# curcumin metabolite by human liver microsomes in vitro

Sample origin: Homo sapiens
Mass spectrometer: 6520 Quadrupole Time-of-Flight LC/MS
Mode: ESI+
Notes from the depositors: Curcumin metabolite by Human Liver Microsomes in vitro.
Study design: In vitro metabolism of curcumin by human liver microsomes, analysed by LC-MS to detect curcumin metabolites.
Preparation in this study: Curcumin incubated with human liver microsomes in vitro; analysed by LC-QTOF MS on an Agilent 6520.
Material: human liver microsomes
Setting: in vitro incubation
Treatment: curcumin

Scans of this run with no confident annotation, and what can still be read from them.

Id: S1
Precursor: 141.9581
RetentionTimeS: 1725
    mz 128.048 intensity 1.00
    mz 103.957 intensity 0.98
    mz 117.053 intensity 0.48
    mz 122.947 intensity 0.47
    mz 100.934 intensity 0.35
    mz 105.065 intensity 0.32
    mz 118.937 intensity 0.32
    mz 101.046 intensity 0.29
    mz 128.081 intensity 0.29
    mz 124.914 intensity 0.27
Reads as inorganic or metal-containing ion. A better scan would help confirm this.

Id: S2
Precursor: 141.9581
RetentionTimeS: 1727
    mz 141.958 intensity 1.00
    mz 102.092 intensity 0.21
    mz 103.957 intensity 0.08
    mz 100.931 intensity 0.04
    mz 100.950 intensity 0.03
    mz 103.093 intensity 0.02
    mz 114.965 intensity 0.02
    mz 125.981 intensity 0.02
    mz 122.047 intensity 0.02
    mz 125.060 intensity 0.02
Reads as inorganic or metal-containing ion. A better scan would help confirm this.

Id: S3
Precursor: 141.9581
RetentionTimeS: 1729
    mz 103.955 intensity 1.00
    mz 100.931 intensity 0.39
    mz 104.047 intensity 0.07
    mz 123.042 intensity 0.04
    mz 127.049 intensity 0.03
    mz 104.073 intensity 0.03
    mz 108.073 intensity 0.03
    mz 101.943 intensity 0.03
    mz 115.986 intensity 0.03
Reads as inorganic or metal-containing ion.

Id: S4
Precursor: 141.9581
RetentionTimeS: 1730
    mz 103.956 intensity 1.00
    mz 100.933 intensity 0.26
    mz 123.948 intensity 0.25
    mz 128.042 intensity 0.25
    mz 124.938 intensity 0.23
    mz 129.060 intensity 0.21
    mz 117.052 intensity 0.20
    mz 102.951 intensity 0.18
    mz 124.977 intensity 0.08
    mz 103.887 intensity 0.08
Reads as inorganic or metal-containing ion. A better scan would help confirm this.

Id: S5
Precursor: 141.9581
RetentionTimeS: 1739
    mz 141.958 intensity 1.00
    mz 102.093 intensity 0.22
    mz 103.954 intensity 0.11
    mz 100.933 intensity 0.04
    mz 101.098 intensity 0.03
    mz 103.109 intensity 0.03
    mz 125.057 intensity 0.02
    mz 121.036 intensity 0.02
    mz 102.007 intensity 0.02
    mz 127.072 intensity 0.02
Reads as inorganic or metal-containing ion. A better scan would help confirm this.

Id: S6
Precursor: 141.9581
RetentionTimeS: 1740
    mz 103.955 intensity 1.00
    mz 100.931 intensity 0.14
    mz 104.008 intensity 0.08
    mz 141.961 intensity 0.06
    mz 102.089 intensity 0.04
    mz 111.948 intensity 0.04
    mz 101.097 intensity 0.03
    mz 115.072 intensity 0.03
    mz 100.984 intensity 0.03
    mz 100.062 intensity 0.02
Reads as inorganic or metal-containing ion. A better scan would help confirm this.

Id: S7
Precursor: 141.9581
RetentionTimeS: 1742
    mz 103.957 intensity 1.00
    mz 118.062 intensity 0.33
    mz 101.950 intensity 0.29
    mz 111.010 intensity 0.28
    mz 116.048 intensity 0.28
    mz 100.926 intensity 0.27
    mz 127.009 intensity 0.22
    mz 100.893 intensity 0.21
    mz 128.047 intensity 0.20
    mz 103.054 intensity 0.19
Reads as inorganic or metal-containing ion. A better scan would help confirm this.

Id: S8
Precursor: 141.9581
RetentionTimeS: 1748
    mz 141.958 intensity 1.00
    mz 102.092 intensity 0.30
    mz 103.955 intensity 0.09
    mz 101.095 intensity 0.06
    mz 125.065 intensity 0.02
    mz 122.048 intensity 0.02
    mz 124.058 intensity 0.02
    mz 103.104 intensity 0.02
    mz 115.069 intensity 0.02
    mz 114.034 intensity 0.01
Reads as inorganic or metal-containing ion. A better scan would help confirm this.
